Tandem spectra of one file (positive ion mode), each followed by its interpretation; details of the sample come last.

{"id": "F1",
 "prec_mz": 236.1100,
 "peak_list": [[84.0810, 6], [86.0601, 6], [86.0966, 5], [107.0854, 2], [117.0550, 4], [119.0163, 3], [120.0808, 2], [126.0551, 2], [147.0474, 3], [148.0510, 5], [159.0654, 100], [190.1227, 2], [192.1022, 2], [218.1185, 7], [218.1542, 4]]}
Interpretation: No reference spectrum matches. No formula scored well. By mass alone: 86.0601 C4H8NO+, 84.0810 C5H10N+. Eluted at 2.0 min.

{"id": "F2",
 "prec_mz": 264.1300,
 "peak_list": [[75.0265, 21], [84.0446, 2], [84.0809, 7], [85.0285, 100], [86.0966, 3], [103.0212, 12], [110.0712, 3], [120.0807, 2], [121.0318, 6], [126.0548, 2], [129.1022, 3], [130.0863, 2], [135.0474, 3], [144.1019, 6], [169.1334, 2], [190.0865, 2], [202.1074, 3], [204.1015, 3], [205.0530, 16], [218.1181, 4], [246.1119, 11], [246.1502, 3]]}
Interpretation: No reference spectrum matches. No formula scored well. By mass alone: 144.1019 C7H14NO2+, 85.0285 C4H5O2+, 84.0809 C5H10N+. Eluted at 2.0 min.

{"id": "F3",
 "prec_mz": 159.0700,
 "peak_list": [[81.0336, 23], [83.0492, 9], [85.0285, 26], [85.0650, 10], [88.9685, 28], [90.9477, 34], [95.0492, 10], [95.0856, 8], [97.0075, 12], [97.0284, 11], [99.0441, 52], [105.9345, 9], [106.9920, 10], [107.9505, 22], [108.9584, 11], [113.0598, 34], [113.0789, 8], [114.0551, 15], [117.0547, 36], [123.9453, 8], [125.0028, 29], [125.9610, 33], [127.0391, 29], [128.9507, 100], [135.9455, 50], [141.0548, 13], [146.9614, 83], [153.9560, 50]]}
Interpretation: Reads as inorganic or metal-containing ion. This scan alone may not settle the call. (p = 0.78). Eluted at 1.9 min.

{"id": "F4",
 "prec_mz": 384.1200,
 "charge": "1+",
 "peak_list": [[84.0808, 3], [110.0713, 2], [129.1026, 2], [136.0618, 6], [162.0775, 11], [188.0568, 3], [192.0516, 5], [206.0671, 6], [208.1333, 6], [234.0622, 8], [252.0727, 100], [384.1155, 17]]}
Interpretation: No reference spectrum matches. No formula scored well. By mass alone: 162.0775 C7H8N5+, 136.0618 C5H6N5+. Eluted at 2.0 min.

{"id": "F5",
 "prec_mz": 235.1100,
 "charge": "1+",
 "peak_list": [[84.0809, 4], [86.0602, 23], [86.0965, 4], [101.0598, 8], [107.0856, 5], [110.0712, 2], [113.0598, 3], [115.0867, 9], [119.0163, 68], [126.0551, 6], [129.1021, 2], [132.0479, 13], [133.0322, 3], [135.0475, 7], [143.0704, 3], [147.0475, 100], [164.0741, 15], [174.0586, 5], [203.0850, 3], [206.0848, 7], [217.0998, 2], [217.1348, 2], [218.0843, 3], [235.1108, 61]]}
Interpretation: Ion C9H19N2O3S+, likely [M+H]+ of C9H18N2O3S; structure open. (p = 0.81). Eluted at 2.1 min.

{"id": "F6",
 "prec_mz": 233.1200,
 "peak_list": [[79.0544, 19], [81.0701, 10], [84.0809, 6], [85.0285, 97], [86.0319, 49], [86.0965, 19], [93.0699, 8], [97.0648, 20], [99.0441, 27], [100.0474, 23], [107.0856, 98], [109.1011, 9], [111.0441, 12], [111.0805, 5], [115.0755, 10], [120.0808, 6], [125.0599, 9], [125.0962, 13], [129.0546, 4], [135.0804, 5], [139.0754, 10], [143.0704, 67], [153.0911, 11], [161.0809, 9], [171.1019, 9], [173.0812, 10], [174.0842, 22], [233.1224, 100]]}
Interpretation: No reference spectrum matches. No formula scored well. By mass alone: 171.1019 C9H15O3+, 143.0704 C7H11O3+, 125.0962 C8H13O+, 115.0755 C6H11O2+, 99.0441 C5H7O2+, 97.0648 C6H9O+, 85.0285 C4H5O2+, 81.0701 C6H9+. Eluted at 2.1 min.

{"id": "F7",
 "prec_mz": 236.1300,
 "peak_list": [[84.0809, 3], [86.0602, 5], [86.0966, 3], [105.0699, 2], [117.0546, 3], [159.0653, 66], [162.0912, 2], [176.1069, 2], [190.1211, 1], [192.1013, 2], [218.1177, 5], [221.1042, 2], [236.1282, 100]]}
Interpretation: Ion formula probably C13H18NO3+. Eluted at 1.8 min.

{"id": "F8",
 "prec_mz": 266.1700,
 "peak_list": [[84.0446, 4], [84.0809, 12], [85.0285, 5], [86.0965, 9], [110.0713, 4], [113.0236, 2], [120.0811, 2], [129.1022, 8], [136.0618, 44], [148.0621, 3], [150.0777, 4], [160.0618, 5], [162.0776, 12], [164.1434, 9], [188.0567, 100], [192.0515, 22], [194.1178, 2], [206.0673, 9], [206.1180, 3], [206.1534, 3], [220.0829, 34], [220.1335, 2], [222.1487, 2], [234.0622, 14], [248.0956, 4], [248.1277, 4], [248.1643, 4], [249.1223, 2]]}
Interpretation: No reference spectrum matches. No formula scored well. By mass alone: 164.1434 C11H18N+, 129.1022 C6H13N2O+, 86.0965 C5H12N+, 84.0809 C5H10N+. Eluted at 1.9 min.

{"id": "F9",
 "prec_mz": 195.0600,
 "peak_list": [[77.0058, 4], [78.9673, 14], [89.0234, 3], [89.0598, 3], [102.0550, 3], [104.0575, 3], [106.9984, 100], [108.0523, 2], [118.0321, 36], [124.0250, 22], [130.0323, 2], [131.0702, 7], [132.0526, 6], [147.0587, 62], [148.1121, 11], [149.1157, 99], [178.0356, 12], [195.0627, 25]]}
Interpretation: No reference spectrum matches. No formula scored well. Eluted at 2.1 min.

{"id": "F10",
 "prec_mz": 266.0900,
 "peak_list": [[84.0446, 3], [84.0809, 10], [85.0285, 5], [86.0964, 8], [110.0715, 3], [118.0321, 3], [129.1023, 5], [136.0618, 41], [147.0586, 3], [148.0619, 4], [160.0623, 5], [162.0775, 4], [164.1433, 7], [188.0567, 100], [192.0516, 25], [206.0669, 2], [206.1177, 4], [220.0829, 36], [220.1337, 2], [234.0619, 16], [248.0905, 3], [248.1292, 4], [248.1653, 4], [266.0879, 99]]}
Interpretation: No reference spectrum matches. No formula scored well. By mass alone: 136.0618 C5H6N5+, 129.1023 C6H13N2O+, 86.0964 C5H12N+, 84.0809 C5H10N+. Eluted at 1.8 min.

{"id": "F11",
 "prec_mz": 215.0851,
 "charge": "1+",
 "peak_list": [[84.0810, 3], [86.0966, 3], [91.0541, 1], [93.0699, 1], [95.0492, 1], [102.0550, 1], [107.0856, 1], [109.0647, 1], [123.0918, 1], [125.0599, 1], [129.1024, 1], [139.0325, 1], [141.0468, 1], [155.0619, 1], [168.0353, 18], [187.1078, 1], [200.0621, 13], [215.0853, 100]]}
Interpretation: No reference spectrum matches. Tentative formulas, best first: C9H15N2O2S+ (score 0.70, explains 86%). The first would be C9H14N2O2S as [M+H]+. By mass alone: 129.1024 C6H13N2O+, 123.0918 C7H11N2+, 107.0856 C8H11+, 86.0966 C5H12N+, 84.0810 C5H10N+. Eluted at 2.2 min.

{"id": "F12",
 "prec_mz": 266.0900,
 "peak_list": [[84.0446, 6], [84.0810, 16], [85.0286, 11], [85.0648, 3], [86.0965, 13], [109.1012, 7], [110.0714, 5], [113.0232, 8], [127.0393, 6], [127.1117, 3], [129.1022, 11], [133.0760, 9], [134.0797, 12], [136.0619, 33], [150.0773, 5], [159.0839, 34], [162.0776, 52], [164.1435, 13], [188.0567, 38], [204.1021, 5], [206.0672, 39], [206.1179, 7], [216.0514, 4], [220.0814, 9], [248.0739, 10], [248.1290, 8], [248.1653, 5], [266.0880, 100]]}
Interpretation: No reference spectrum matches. No formula scored well. By mass alone: 162.0776 C7H8N5+, 136.0619 C5H6N5+, 133.0760 C8H9N2+, 129.1022 C6H13N2O+, 113.0232 C5H5O3+, 86.0965 C5H12N+, 85.0286 C4H5O2+, 84.0810 C5H10N+. Eluted at 2.2 min.

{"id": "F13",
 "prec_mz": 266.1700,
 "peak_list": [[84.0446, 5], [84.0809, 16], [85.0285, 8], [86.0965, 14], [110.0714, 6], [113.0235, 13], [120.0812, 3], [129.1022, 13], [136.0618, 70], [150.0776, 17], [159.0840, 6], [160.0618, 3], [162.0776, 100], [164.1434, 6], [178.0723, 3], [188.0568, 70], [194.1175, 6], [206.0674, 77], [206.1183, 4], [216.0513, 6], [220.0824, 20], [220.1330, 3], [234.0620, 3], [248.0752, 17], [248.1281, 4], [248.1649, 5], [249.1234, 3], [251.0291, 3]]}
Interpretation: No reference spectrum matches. No formula scored well. By mass alone: 164.1434 C11H18N+, 129.1022 C6H13N2O+, 110.0714 C5H8N3+, 86.0965 C5H12N+, 84.0809 C5H10N+. Eluted at 2.0 min.

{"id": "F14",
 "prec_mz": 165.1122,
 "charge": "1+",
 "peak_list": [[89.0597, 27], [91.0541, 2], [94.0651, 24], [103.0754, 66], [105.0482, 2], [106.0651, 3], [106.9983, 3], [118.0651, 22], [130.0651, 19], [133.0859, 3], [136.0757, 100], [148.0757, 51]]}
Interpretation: Ion formula C7H17O4+; adduct and structure open. Much of the strong signal is not assigned to this ion. Eluted at 2.0 min.

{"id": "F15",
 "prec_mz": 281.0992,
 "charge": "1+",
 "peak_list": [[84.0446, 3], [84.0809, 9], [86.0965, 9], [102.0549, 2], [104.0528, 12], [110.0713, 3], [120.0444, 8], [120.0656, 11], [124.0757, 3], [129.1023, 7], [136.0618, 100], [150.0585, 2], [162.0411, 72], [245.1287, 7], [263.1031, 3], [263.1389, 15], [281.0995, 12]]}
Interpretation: Tentatively 3-hydroxy-2-(7H-purin-6-ylcarbamoylamino)butanoic acid, CC(O)C(NC(=O)Nc1ncnc2nc[nH]c12)C(=O)O (C10H12N6O4, [M+H]+). (p = 0.62). Eluted at 2.3 min.
Candidates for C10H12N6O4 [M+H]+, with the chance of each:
- 3-hydroxy-2-(7H-purin-6-ylcarbamoylamino)butanoic acid, CC(O)C(NC(=O)Nc1ncnc2nc[nH]c12)C(=O)O (0.62)
- none of these (0.38)

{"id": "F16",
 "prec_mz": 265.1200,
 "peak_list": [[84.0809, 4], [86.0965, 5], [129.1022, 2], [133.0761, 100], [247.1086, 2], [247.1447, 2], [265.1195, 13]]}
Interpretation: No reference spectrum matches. Tentative formulas, best first: C14H13N6+ (score 0.15, explains 75%). By mass alone: 133.0761 C8H9N2+, 86.0965 C5H12N+. Eluted at 2.3 min.

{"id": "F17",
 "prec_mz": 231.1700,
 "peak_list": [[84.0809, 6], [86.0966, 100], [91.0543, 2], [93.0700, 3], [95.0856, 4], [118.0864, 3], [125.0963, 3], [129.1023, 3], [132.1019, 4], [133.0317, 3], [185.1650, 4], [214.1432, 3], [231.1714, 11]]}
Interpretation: Tentatively H-Ile-Val-OH, CCC(C)C(N)C(=O)NC(C(=O)O)C(C)C or a related isomer (C11H22N2O3, [M+H]+). Class: Carboxylic acids and derivatives. (p = 0.55). Eluted at 2.3 min.
Candidates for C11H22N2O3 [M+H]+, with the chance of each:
- H-Ile-Val-OH, CCC(C)C(N)C(=O)NC(C(=O)O)C(C)C (0.50)
- Leucylvaline, CC(C)CC(N)C(=O)NC(C(=O)O)C(C)C (0.06)
- none of these (0.44)

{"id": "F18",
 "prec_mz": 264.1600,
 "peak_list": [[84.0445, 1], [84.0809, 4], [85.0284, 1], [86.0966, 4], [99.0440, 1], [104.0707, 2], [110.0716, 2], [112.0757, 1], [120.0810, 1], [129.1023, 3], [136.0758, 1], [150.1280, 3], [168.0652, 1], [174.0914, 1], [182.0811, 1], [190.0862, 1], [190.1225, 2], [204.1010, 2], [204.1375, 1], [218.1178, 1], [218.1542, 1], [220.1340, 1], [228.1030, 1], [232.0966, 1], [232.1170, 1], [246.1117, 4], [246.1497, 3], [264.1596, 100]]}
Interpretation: Ion formula probably C15H22NO3+. (p = 0.79). Eluted at 2.3 min.

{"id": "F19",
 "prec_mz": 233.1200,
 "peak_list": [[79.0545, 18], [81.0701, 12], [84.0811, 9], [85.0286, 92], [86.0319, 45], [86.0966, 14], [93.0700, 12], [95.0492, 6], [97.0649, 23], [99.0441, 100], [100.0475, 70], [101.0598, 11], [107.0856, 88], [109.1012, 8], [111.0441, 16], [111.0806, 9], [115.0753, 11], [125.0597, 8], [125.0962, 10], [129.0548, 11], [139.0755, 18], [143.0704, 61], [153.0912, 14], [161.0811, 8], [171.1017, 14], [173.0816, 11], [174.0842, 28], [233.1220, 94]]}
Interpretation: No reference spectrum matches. No formula scored well. By mass alone: 171.1017 C9H15O3+, 143.0704 C7H11O3+, 115.0753 C6H11O2+, 101.0598 C5H9O2+, 99.0441 C5H7O2+, 97.0649 C6H9O+, 85.0286 C4H5O2+, 81.0701 C6H9+. Eluted at 2.2 min.

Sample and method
Source given for the study: environmental samples
Acquired on: Q Exactive
This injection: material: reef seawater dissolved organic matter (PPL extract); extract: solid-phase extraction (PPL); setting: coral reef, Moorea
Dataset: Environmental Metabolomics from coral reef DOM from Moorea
